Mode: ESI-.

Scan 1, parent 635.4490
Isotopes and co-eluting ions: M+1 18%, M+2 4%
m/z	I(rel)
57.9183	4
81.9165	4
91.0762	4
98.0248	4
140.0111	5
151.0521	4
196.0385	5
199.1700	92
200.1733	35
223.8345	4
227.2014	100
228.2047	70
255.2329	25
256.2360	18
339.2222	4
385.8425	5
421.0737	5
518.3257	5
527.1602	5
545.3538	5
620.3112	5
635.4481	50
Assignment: [M-H]- of PE 28:0, C33H66NO8P. The selected precursor is its M+1 isotope peak. Confidence 0.90. tR 11.4 min. Energy setting: 35.

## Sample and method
Organism or sample type: Vibrio cholerae
Acquired on: Thermo Fusion Orbitrap
Material: bacterial cells
Method: rp neg
Strain: N16961 background
Sample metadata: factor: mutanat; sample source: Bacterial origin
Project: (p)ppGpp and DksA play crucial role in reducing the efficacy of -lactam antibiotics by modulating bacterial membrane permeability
